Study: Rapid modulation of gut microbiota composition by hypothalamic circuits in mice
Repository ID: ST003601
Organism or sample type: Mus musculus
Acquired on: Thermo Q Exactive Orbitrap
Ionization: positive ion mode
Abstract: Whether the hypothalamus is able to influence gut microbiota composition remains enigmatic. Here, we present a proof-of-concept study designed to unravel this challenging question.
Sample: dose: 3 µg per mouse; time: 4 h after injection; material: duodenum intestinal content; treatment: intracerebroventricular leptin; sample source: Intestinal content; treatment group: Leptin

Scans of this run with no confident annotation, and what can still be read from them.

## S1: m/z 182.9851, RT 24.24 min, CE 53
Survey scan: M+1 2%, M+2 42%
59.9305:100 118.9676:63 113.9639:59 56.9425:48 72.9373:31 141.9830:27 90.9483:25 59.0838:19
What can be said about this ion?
Reads as inorganic or metal-containing ion. Confidence 0.80.

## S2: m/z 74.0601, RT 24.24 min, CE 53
56.0499:100[C3H6N+ loss of H2O] 74.0601:95[C3H8NO+ (precursor)] 57.0703:59 57.0340:54[C3H5O+ loss of NH3] 57.0452:52 68.9605:9 69.6054:8 54.2109:8 53.1651:7
Best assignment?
Likely formula C3H7NO ([M+H]+, ion C3H8NO+). This scan alone may not settle the call. Confidence 0.89. The spectrum may be mixed.
Possible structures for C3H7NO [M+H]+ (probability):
  14% Propanamide, CCC(N)=O
  13% Aminoacetone, CC(=O)CN
  5% 3-Aminopropanal, NCCC=O
  3% 2-aminocyclopropan-1-ol, NC1CC1O
  65% other

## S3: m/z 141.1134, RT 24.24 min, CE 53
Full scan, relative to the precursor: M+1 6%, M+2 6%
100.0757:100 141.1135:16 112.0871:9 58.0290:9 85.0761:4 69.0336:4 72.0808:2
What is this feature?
Composition C6H13N4+; not identified further.

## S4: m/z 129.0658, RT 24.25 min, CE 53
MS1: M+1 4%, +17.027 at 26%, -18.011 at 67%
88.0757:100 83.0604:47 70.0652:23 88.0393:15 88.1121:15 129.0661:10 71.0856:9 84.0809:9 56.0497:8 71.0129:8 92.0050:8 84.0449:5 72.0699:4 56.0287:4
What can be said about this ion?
Likely formula C5H8N2O2 ([M+H]+, ion C5H9N2O2+). Some main peaks are unassigned, so the spectrum may be mixed.

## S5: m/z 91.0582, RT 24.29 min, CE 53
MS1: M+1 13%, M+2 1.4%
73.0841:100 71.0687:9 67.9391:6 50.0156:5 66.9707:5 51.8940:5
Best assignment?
Best ion formula, uncertain: C3H8NO2+. What was isolated is the M+1 isotope of that ion.

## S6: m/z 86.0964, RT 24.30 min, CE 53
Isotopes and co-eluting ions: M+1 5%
70.0653:100[C4H8N+ loss of CH4] 71.0130:62 71.0857:13 51.9472:8 57.9536:7
What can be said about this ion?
Likely formula C5H11N ([M+H]+, ion C5H12N+). Confidence 0.74.

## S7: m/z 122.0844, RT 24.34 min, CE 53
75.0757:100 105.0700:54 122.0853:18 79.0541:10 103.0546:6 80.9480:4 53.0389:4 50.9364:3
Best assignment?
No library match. No confident formula. By mass alone: 79.0541 C6H7+. The spectrum may be mixed.

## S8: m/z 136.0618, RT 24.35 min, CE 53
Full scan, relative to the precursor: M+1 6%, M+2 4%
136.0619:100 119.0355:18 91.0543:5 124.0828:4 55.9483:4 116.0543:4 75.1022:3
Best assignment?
Composition C5H6N5+; not identified further.
